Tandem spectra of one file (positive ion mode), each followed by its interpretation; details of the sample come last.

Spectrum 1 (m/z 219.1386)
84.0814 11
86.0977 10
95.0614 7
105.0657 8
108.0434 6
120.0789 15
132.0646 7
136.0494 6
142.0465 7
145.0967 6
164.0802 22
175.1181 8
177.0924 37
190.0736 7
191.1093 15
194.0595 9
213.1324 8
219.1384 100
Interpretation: Neutral losses: C3H6 to 177.0924. Small ions: 84.0814 C5H10N+. Possible markers: 84.0814 (lysine or pipecolate immonium). No formula scored well. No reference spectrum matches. It comes off at 194 s.

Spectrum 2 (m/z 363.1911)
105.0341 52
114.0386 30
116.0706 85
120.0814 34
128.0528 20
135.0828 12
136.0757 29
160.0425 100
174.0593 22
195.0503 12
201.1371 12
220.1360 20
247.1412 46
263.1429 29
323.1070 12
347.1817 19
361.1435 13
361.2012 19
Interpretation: Ion formula probably C19H27N2O5+. It comes off at 196 s.

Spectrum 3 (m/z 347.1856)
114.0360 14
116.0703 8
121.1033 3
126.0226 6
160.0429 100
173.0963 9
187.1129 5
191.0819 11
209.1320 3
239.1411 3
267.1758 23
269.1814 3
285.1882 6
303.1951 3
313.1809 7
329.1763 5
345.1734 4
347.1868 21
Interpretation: Ion formula probably C20H27O5+. This spectrum alone may not be enough to confirm it. Some main peaks are unassigned, so the spectrum may be mixed. It comes off at 197 s.

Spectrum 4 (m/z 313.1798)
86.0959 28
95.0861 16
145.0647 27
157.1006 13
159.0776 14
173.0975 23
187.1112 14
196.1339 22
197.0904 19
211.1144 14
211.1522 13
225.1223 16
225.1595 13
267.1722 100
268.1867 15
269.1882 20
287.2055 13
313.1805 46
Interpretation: Small ions: 157.1006 C12H13+, 95.0861 C7H11+, 86.0959 C5H12N+. Possible markers: 86.0959 (leucine or isoleucine immonium). No formula scored well. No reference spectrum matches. It comes off at 197 s.

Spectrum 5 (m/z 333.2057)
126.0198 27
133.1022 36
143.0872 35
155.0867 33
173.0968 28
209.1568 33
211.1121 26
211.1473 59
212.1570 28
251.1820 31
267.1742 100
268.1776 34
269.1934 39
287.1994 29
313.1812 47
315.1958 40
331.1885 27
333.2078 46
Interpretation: Ion C20H29O4+, likely [M+H]+ of C20H28O4; structure open. It comes off at 198 s.

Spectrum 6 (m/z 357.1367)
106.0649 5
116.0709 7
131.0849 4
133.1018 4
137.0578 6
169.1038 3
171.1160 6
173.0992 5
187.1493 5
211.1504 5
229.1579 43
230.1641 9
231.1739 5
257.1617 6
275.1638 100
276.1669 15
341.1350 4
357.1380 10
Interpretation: Small ions: 171.1160 C13H15+, 116.0709 C5H10NO2+. No formula scored well. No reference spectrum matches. It comes off at 202 s.

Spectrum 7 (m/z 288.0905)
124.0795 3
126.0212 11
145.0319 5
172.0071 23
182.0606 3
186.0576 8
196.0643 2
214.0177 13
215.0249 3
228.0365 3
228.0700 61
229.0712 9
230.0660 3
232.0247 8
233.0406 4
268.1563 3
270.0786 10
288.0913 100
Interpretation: Ion formula probably C12H18NO5S+. Estimated probability 0.84. It comes off at 203 s.
Peak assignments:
- 288.0913 C12H18NO5S+ (precursor)
- 270.0786 C12H16NO4S+ (loss of H2O)
- 228.0700 C10H14NO3S+ (loss of C2H4O2)
- 214.0177 C8H8NO4S+ (loss of C4H10O)
- 196.0643 C6H14NO4S+ (loss of C6H4O)
- 186.0576 C8H12NO2S+ (loss of C4H6O3)
- 182.0606 C12H8NO+ (loss of H10O4S)
- 172.0071 C6H6NO3S+ (loss of C6H12O2)
- 145.0319 C6H9O2S+ (loss of C6H9NO3)
- 126.0212 C2H8NO3S+ (loss of C10H10O2)

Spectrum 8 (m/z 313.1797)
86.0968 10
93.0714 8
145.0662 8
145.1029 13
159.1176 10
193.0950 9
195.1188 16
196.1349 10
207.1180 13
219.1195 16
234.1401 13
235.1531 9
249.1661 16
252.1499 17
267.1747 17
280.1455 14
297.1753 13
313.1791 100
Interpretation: Neutral losses: CH2O2 to 267.1747. Small ions: 159.1176 C12H15+, 86.0968 C5H12N+. Possible markers: 86.0968 (leucine or isoleucine immonium). No formula scored well. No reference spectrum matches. It comes off at 203 s.

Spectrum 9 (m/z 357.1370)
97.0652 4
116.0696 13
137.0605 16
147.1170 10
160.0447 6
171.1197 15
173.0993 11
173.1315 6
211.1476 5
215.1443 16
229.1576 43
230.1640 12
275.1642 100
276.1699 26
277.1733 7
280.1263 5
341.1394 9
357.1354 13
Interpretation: Small ions: 147.1170 C11H15+, 137.0605 C8H9O2+. Tentative formulas, best first: C18H21N4O2S+ (score 0.13, explains 72%). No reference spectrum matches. It comes off at 203 s.

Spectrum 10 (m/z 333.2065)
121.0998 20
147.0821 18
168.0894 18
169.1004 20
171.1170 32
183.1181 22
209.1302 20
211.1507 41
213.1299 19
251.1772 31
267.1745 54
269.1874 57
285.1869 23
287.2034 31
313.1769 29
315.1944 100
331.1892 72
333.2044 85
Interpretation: Small ions: 171.1170 C13H15+, 169.1004 C13H13+. No formula scored well. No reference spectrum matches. It comes off at 203 s.

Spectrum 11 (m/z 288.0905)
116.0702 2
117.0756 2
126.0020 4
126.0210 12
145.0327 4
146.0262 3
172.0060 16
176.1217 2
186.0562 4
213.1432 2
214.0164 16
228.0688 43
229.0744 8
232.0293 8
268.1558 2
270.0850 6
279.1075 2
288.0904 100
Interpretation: Ion formula probably C12H18NO5S+. Estimated probability 0.84. It comes off at 204 s.
Peak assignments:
- 288.0904 C12H18NO5S+ (precursor)
- 228.0688 C10H14NO3S+ (loss of C2H4O2)
- 214.0164 C8H8NO4S+ (loss of C4H10O)
- 172.0060 C6H6NO3S+ (loss of C6H12O2)
- 146.0262 C5H8NO2S+ (loss of C7H10O3)
- 145.0327 C6H9O2S+ (loss of C6H9NO3)
- 126.0210 C2H8NO3S+ (loss of C10H10O2)
- 116.0702 C5H10NO2+ (loss of C7H8O3S)

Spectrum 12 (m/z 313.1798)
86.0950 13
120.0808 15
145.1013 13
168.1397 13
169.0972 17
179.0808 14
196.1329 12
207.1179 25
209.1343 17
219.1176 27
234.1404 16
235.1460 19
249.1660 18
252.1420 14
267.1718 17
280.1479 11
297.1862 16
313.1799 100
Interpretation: Small ions: 145.1013 C11H13+, 120.0808 C8H10N+. Possible markers: 120.0808 (phenylalanine immonium). No formula scored well. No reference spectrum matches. It comes off at 204 s.

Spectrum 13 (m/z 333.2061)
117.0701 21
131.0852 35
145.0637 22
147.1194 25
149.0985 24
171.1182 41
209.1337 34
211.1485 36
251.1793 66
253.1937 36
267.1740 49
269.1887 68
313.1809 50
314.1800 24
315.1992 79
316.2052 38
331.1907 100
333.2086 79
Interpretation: Small ions: 131.0852 C10H11+, 117.0701 C9H9+. No formula scored well. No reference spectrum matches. It comes off at 204 s.

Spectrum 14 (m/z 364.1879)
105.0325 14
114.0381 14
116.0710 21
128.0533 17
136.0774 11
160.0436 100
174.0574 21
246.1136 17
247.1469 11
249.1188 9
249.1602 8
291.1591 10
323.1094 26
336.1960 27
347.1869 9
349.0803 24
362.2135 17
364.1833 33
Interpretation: Ion formula probably C18H26N3O5+. This scan alone may not settle the call. Some main peaks are unassigned, so the spectrum may be mixed. It comes off at 204 s.

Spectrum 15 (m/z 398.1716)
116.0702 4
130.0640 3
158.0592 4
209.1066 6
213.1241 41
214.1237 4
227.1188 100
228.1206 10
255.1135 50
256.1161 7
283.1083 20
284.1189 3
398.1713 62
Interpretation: Ion C21H24N3O5+, likely [M+H]+ of C21H23N3O5; structure open. Estimated probability 0.84. It comes off at 205 s.
Peak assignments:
- 398.1713 C21H24N3O5+ (precursor)
- 283.1083 C16H15N2O3+ (loss of C5H9NO2)
- 255.1135 C15H15N2O2+ (loss of C6H9NO3)
- 227.1188 C14H15N2O+ (loss of C7H9NO4)
- 214.1237 C14H16NO+ (loss of C7H8N2O4)
- 213.1241 C10H17N2O3+ (loss of C11H7NO2)
- 209.1066 C14H13N2+ (loss of C7H11NO5)
- 158.0592 C10H8NO+
Possible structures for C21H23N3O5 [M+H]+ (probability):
- O=C(Cc1c[nH]c2ccccc12)C(=O)N1CCCC1C(=O)N1CCCC1C(=O)O (in silico), p=0.21
- other, p=0.79

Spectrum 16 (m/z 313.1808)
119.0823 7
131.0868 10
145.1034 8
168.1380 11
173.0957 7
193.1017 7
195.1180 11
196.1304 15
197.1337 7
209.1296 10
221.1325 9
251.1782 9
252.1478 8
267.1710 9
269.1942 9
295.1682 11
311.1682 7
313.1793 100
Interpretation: Ion formula probably C20H25O3+. It comes off at 205 s.

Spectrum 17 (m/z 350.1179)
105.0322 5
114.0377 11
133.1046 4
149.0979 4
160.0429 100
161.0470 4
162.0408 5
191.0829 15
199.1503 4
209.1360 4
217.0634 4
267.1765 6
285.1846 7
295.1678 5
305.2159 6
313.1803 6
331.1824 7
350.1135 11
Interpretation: Ion formula probably C16H20N3O4S+. Estimated probability 0.69. It comes off at 205 s.
Peak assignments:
- 350.1135 C16H20N3O4S+ (precursor)
- 160.0429 C6H10NO2S+ (loss of C10H10N2O2)
- 114.0377 C5H8NS+
Possible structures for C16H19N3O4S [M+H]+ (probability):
- Ampicillin, CC1(C)SC2C(NC(=O)C(N)c3ccccc3)C(=O)N2C1C(=O)O, p=0.30
- other, p=0.70

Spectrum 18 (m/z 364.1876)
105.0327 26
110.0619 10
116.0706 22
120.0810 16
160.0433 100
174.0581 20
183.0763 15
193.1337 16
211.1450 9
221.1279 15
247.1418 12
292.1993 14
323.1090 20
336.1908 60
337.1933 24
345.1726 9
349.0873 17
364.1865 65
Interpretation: Ion formula probably C18H26N3O5+. This scan alone may not settle the call. It comes off at 205 s.

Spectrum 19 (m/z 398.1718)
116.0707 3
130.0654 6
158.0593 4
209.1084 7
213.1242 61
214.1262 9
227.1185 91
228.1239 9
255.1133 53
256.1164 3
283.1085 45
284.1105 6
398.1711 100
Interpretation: Ion C21H24N3O5+, likely [M+H]+ of C21H23N3O5; structure open. Estimated probability 0.84. It comes off at 206 s.
Peak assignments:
- 398.1711 C21H24N3O5+ (precursor)
- 283.1085 C16H15N2O3+ (loss of C5H9NO2)
- 255.1133 C15H15N2O2+ (loss of C6H9NO3)
- 227.1185 C14H15N2O+ (loss of C7H9NO4)
- 213.1242 C10H17N2O3+ (loss of C11H7NO2)
- 209.1084 C14H13N2+ (loss of C7H11NO5)
- 158.0593 C10H8NO+
- 130.0654 C9H8N+
Possible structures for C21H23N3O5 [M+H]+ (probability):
- O=C(Cc1c[nH]c2ccccc12)C(=O)N1CCCC1C(=O)N1CCCC1C(=O)O (in silico), p=0.21
- other, p=0.79

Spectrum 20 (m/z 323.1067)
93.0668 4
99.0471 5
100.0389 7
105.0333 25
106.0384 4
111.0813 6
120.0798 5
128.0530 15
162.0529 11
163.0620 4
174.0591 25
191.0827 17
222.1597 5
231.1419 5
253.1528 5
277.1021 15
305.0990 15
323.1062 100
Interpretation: Ion C15H19N2O4S+, likely [M+H]+ of C15H18N2O4S; structure open. This scan alone may not settle the call. Estimated probability 0.85. It comes off at 206 s.
Peak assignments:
- 323.1062 C15H19N2O4S+ (precursor)
- 277.1021 C14H17N2O2S+ (loss of CH2O2)
- 191.0827 C10H11N2O2+ (loss of C5H8O2S)
- 174.0591 C7H12NO2S+ (loss of C8H7NO2)
- 163.0620 C9H9NO2+•
- 128.0530 C6H10NS+ (loss of C9H9NO4)
- 111.0813 C7H11O+
- 105.0333 C7H5O+
- 100.0389 C4H6NO2+
- 93.0668 C2H9N2O2+
Possible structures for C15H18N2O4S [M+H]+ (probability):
- CC1(C)SC(CNC(=O)C(=O)c2ccccc2)NC1C(=O)O (in silico), p=0.10
- other, p=0.90

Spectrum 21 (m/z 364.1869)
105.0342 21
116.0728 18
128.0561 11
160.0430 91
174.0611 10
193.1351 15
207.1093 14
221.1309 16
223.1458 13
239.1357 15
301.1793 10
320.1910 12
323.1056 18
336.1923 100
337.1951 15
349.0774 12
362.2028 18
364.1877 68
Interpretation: Ion formula probably C18H26N3O5+. This scan alone may not settle the call. It comes off at 206 s.

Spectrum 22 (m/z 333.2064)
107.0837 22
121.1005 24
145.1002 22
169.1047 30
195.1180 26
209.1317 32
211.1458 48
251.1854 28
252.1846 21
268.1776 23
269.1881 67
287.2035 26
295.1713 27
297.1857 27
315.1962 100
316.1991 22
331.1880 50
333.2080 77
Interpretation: Composition C20H29O4+; not identified further. It comes off at 206 s.

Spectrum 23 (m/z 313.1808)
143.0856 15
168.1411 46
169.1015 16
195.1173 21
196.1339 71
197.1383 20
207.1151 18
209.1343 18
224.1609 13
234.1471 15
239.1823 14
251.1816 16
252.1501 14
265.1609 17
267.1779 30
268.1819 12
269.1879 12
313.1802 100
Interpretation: Composition C20H25O3+; not identified further. This scan alone may not settle the call. It comes off at 206 s.

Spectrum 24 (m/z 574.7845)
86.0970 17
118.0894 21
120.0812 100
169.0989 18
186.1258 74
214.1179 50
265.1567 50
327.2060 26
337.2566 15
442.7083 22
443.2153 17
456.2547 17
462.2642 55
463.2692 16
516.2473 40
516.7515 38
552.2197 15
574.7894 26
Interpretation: Small ions: 120.0812 C8H10N+, 86.0970 C5H12N+. Possible markers: 120.0812 (phenylalanine immonium), 86.0970 (leucine or isoleucine immonium). No formula scored well. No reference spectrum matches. It comes off at 206 s.

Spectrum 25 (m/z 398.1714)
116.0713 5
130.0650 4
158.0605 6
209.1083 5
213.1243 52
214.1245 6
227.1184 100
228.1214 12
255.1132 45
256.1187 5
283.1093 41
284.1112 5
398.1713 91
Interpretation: Ion C21H24N3O5+, likely [M+H]+ of C21H23N3O5; structure open. Estimated probability 0.84. It comes off at 207 s.
Peak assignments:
- 398.1713 C21H24N3O5+ (precursor)
- 283.1093 C16H15N2O3+ (loss of C5H9NO2)
- 255.1132 C15H15N2O2+ (loss of C6H9NO3)
- 227.1184 C14H15N2O+ (loss of C7H9NO4)
- 213.1243 C10H17N2O3+ (loss of C11H7NO2)
- 209.1083 C14H13N2+ (loss of C7H11NO5)
- 158.0605 C10H8NO+
- 116.0713 C5H10NO2+
Possible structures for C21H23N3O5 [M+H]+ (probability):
- O=C(Cc1c[nH]c2ccccc12)C(=O)N1CCCC1C(=O)N1CCCC1C(=O)O (in silico), p=0.21
- other, p=0.79

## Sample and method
Sample origin: Mus musculus
Mass spectrometer: maXis
Preparation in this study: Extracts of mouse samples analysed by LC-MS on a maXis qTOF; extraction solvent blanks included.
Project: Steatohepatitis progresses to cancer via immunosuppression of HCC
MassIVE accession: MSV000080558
